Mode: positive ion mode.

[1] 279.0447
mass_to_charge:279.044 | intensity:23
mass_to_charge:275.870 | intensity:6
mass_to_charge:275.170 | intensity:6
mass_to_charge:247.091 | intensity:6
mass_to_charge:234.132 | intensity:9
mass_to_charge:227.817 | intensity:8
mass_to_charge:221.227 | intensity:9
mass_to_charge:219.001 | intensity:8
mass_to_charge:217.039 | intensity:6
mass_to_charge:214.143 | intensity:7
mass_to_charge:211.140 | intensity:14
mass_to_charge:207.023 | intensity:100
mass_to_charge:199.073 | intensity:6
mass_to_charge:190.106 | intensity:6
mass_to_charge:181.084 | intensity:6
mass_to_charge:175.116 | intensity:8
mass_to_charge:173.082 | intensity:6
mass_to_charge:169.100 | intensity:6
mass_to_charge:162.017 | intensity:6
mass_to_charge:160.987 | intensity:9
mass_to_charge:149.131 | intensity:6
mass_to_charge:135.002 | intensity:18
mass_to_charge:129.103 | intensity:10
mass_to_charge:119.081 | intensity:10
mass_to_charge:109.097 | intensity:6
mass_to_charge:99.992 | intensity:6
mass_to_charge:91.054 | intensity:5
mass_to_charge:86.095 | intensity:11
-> Fragments with one fitting formula: 91.054 C7H7+. No formula scored well. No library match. RT = 137 s

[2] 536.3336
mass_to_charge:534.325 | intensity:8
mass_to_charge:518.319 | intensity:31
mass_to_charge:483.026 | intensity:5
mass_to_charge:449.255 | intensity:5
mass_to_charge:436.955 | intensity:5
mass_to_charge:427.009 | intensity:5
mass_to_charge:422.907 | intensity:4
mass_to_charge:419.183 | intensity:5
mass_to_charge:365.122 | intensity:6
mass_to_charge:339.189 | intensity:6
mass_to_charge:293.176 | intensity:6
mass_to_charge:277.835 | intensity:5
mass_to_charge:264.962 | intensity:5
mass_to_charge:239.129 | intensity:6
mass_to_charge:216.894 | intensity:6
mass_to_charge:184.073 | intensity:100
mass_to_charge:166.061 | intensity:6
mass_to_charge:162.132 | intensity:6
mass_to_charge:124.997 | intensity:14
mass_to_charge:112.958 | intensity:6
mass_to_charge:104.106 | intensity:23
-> C26H51NO8P+; most likely C26H50NO8P as [M+H]+. No structure assigned. RT = 321 s.
Annotated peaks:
104.106: C5H14NO+
166.061: C5H13NO3P+
184.073: C5H15NO4P+
339.189: C15H32O6P+
518.319: C26H49NO7P+ (loss of H2O)

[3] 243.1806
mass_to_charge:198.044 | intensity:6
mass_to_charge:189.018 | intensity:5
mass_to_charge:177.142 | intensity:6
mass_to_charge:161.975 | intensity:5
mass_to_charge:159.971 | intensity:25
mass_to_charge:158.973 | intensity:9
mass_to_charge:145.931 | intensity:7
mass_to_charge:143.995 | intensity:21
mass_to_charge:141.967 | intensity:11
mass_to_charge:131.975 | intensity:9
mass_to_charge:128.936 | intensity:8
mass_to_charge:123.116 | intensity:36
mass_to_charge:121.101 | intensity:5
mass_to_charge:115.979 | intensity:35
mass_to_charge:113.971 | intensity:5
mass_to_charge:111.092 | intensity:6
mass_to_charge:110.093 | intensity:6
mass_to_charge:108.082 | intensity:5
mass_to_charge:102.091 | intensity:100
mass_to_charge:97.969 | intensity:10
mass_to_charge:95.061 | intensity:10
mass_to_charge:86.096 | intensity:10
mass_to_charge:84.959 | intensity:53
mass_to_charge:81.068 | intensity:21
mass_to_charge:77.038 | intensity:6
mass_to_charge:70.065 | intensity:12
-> Fragments with one fitting formula: 95.061 C5H7N2+, 86.096 C5H12N+, 70.065 C4H8N+. No formula scored well. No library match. RT = 116 s

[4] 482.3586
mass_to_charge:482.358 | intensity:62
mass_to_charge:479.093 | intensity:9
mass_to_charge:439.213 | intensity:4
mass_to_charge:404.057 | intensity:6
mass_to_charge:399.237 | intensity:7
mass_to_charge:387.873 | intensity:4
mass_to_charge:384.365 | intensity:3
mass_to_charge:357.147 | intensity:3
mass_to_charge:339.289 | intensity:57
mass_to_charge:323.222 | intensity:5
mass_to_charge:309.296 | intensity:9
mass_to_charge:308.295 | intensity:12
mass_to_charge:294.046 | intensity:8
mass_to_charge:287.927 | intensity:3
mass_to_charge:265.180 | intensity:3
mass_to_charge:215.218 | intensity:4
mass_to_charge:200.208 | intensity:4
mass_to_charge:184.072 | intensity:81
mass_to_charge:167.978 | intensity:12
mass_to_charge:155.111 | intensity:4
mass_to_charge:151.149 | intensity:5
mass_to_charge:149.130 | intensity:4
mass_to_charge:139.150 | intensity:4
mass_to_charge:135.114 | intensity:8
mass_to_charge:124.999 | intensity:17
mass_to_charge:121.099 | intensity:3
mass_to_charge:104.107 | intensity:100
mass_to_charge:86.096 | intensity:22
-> Fragments with one fitting formula: 104.107 C5H14NO+, 86.096 C5H12N+. No formula scored well. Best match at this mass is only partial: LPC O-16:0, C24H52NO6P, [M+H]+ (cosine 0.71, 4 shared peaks). RT = 405 s

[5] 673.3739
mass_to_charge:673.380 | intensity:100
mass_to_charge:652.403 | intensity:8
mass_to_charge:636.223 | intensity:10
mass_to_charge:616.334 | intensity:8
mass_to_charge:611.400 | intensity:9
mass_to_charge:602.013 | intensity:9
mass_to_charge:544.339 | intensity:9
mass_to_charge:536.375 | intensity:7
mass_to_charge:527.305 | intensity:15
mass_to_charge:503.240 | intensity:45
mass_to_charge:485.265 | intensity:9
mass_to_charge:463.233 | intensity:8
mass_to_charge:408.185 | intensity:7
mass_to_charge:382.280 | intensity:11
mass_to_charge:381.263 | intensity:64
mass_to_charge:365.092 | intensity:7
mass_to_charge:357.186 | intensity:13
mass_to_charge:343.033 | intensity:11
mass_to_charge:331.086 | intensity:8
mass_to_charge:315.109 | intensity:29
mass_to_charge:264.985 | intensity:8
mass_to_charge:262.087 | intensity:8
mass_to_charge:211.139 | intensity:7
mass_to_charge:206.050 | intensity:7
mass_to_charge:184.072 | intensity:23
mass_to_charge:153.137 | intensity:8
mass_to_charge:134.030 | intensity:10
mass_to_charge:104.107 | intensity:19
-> Fragments with one fitting formula: 153.137 C9H17N2+, 104.107 C5H14NO+. No formula scored well. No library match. RT = 405 s

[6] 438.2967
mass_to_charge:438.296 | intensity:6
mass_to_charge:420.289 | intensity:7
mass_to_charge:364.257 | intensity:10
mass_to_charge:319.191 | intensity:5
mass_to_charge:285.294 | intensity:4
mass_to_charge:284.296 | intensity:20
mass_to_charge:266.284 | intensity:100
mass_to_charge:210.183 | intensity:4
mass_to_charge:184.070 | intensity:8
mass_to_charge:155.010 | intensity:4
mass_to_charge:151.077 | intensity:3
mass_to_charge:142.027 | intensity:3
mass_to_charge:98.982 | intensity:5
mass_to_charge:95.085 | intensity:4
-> Probably LPE O-16:1, C21H44NO6P, as [M+H]+. A better scan would help confirm this. RT = 405 s.
Annotated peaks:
95.085: C7H11+
155.010: C3H8O5P+
266.284: C18H36N+
364.257: C18H39NO4P+ (loss of C3H6O2)
438.296: precursor

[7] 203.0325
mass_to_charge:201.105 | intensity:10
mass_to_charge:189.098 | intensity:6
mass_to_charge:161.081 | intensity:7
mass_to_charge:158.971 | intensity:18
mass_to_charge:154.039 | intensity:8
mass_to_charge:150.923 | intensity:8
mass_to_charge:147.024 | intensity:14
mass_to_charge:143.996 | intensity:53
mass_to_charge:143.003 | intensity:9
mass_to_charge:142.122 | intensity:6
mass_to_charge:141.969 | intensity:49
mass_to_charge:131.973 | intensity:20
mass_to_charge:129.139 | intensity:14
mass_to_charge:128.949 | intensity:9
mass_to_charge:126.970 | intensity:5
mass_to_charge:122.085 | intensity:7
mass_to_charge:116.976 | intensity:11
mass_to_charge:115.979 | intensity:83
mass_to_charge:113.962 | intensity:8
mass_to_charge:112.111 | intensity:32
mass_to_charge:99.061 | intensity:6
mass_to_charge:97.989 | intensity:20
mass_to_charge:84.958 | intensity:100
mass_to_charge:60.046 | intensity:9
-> Likely inorganic or metal-containing ion. A better scan would help confirm this. RT = 109 s

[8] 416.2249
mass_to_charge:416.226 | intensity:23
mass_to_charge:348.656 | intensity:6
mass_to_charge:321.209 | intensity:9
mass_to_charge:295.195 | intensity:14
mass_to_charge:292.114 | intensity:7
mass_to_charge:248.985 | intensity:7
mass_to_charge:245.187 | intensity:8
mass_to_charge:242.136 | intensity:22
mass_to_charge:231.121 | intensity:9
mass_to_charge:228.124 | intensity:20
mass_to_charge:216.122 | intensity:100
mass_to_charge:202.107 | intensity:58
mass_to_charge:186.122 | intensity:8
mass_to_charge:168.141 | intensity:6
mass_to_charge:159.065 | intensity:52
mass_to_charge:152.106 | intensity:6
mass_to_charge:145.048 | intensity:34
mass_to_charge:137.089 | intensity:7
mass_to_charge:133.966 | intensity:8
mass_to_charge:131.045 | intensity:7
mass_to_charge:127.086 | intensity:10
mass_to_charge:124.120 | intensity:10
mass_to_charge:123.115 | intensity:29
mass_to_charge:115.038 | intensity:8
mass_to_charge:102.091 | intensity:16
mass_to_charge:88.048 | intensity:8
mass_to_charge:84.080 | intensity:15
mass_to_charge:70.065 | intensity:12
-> C20H34NO8+; most likely C20H33NO8 as [M+H]+. No structure assigned. A better scan would help confirm this. RT = 157 s.
Annotated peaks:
70.065: C4H8N+
84.080: C5H10N+
102.091: C5H12NO+
115.038: C5H7O3+
145.048: C6H9O4+
152.106: C9H14NO+
159.065: C7H11O4+
202.107: C9H16NO4+
216.122: C10H18NO4+
231.121: C11H19O5+
242.136: C12H20NO4+
416.226: precursor

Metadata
Instrument: impact
Run type: medium control
Medium: SCFM1 with 0.5% porcine gastric mucin
Time: 72 h
Project: Porcine Gastric Mucin Impacts Pseudomonas aeruginosa Chemotype
